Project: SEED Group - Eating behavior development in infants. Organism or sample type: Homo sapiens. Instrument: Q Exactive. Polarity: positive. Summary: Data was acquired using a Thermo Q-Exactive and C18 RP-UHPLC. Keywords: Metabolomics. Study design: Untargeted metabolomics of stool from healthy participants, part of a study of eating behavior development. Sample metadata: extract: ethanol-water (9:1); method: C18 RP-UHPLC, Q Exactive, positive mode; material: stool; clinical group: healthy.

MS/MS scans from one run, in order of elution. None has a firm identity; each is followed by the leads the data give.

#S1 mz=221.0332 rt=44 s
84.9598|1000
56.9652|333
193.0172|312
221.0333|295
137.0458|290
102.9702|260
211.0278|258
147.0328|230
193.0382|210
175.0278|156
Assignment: Probably not a sample metabolite as such: calcium adduct ion, CaC7H12NO3Na+.

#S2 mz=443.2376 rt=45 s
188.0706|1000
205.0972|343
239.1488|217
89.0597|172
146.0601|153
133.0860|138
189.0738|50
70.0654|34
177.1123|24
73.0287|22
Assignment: Low-mass fragments fit 89.0597 C4H9O2+. Tentative formulas, best first: C21H35N2O8+, score 0.36.

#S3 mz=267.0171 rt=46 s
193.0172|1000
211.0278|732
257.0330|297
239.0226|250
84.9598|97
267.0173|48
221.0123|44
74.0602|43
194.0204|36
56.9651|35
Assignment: Likely metal adduct ion.

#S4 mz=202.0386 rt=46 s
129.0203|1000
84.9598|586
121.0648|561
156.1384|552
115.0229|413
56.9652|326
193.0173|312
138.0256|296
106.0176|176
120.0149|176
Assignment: Unknown.

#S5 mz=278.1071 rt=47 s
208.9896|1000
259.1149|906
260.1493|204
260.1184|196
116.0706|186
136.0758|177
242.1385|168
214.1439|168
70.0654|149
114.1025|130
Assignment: Low-mass fragments fit 136.0758 C8H10NO+, 116.0706 C5H10NO2+, 114.1025 C5H12N3+, 70.0654 C4H8N+.

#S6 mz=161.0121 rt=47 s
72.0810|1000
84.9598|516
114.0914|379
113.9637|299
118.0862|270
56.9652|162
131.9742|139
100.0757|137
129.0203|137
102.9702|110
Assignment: Probably not a sample metabolite as such: calcium adduct ion, CaC4H9O4+. A better scan would help confirm this.

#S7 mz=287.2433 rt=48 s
100.0756|1000 [C5H10NO+ from *CCCNC(C)=O]
171.1491|900 [C9H19N2O+ from *CCCCNCCCNC(C)=O]
287.2437|220 [C14H31N4O2+ precursor]
269.2329|57 [C14H29N4O+ loss of H2O]
72.0810|55 [C4H10N+]
241.1541|48
172.1527|42
84.0808|34
143.1179|32
70.0654|31
Assignment: Likely N1,N12-Diacetylspermine, CC(=O)NCCCNCCCCNCCCNC(C)=O (C14H30N4O2, [M+H]+). Class: Carboximidic acids and derivatives.
Ranked candidates for C14H30N4O2 [M+H]+: N1,N12-Diacetylspermine, CC(=O)NCCCNCCCCNCCCNC(C)=O (0.73) | not listed (0.27)

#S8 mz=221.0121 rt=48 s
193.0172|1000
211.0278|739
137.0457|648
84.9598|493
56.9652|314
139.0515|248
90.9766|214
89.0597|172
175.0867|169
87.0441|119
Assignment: Probably not a sample metabolite as such: calcium adduct ion, CaC9H9O4+.

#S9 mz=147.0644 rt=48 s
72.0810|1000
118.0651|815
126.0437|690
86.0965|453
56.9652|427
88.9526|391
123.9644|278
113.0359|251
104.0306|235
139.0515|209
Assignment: Not annotated.

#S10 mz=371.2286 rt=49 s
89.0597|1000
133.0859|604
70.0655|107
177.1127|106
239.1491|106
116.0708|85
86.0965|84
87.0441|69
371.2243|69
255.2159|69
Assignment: Low-mass fragments fit 116.0708 C5H10NO2+, 89.0597 C4H9O2+, 87.0441 C4H7O2+, 86.0965 C5H12N+, 70.0655 C4H8N+. Tentative formulas, best first: C17H31N4O5+, score 0.32.

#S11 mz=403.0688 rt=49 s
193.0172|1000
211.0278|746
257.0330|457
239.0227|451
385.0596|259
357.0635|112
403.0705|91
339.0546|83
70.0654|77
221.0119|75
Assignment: Mass differences fit H2O to 385.0596, CH2O2 to 357.0635. Low-mass fragments fit 70.0654 C4H8N+.

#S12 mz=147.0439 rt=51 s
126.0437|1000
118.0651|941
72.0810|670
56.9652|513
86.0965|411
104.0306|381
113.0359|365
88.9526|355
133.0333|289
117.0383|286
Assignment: Low-mass fragments fit 72.0810 C4H10N+.

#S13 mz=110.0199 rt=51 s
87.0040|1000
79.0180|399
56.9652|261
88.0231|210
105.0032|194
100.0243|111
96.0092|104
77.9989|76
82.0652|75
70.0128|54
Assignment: Probably not a sample metabolite as such: magnesium adduct ion, MgC2H4N3O+. A better scan would help confirm this.

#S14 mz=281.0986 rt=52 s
136.0618|1000 [C5H6N5+ loss of C5H7NO4]
162.0411|723 [C6H4N5O+ loss of C4H9NO3]
193.0172|132
120.0655|105 [C4H10NO3+ loss of C6H3N5O]
211.0279|101
281.0984|87 [C10H13N6O4+ precursor]
257.0330|68
239.0230|55
120.0804|40
72.0810|40 [C4H10N+]
Assignment: Tentatively 3-hydroxy-2-(7H-purin-6-ylcarbamoylamino)butanoic acid, CC(O)C(NC(=O)Nc1ncnc2nc[nH]c12)C(=O)O (C10H12N6O4, [M+H]+).
Ranked candidates for C10H12N6O4 [M+H]+: 3-hydroxy-2-(7H-purin-6-ylcarbamoylamino)butanoic acid, CC(O)C(NC(=O)Nc1ncnc2nc[nH]c12)C(=O)O (0.63) | not listed (0.37)

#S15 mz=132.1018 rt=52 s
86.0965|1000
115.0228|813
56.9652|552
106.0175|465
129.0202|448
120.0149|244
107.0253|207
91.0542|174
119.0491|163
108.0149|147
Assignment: Ion C6H14NO2+, likely [M+H]+ of C6H13NO2; structure open. Some main peaks are unassigned, so the spectrum may be mixed.
